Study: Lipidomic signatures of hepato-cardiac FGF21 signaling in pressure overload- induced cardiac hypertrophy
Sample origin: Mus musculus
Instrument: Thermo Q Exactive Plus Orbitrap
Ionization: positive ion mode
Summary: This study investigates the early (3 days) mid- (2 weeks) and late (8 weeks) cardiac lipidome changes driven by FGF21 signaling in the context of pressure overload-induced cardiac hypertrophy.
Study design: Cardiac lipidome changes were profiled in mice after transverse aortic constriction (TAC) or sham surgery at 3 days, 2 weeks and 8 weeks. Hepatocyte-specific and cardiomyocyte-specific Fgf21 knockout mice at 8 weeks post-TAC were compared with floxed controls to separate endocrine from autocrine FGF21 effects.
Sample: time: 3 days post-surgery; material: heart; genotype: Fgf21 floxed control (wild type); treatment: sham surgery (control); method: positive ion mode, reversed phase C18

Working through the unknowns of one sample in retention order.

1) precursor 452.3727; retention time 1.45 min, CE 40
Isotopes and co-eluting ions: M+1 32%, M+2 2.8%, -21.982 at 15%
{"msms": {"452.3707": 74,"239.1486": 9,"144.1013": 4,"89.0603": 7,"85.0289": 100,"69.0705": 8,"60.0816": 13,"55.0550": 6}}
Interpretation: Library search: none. Candidate ion formulas, none certain: C27H50NO4+, score 0.88. Under C27H50NO4+: peaks explained: 85.0289 C4H5O2+, 69.0705 C5H9+, 60.0816 C3H10N+, 55.0550 C4H7+.

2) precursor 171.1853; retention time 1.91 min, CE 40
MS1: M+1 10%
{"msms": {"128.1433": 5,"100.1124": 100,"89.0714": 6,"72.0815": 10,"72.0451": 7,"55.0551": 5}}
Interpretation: C10H23N2+; most likely C10H22N2 as [M+H]+. No structure assigned.
Assigned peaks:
- 55.0551 = C4H7+
- 72.0815 = C4H10N+ (C6H13N lost)
- 100.1124 = C6H14N+ (C4H9N lost)
- 128.1433 = C8H18N+ (C2H5N lost)

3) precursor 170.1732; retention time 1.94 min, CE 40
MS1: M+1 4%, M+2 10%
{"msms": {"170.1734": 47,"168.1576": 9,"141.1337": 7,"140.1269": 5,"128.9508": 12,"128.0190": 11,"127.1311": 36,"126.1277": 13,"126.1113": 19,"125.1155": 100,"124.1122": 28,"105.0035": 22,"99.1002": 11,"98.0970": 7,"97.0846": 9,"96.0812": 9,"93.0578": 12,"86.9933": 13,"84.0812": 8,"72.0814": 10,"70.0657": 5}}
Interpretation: Composition C10H21N2+; not identified further. What was isolated is the M+1 isotope of that ion.

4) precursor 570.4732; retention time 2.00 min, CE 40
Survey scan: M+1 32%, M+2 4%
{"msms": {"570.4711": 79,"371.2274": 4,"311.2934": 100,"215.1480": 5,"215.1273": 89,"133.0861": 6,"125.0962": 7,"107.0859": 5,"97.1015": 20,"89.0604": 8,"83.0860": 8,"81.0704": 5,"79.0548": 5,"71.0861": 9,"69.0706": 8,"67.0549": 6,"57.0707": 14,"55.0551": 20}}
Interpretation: Best ion formula, uncertain: C33H64NO6+. This spectrum alone may not be enough to confirm it.
Assigned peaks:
- 55.0551 = C4H7+
- 57.0707 = C4H9+
- 67.0549 = C5H7+
- 69.0706 = C5H9+
- 71.0861 = C5H11+
- 79.0548 = C6H7+
- 81.0704 = C6H9+
- 83.0860 = C6H11+
- 97.1015 = C7H13+
- 107.0859 = C8H11+
- 125.0962 = C8H13O+
- 215.1273 = C11H19O4+
- 570.4711 = C33H64NO6+ (precursor)

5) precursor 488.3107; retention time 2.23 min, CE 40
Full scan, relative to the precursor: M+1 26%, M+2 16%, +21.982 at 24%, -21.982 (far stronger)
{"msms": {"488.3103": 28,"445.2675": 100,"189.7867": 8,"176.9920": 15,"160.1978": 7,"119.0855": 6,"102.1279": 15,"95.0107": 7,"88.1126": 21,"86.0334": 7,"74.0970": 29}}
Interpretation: Tentatively the lipid LPE O-18:1 (C23H48NO6P, [M+Na]+).
Assigned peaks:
- 74.0970 = C4H12N+
- 88.1126 = C5H14N+
- 95.0107 = C3H4NaO2+
- 102.1279 = C6H16N+
- 119.0855 = C9H11+
- 176.9920 = C3H7NaO5P+
- 445.2675 = C21H43NaO6P+ (C2H5N lost)
- 488.3103 = C23H48NNaO6P+ (precursor)

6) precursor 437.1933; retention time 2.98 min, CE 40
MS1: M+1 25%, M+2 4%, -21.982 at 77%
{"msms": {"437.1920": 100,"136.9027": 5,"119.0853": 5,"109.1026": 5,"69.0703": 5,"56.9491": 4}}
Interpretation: Best ion formula, uncertain: C24H30NaO6+.

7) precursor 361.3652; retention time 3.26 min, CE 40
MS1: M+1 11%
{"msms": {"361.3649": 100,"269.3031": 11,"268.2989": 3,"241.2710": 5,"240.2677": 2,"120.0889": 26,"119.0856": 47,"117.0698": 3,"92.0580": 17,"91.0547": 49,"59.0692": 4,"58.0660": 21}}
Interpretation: C25H46N+; most likely C25H46N as [M]+. No structure assigned. Likely class: Benzene and substituted derivatives. What was isolated is the M+1 isotope of that ion.

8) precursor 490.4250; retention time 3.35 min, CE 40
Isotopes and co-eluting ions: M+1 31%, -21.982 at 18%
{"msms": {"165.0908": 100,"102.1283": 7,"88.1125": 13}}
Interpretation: C31H56NO3+; most likely C31H55NO3 as [M+H]+. No structure assigned. Likely class: Prenol lipids.
Assigned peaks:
- 88.1125 = C5H14N+
- 102.1283 = C6H16N+
- 165.0908 = C10H13O2+
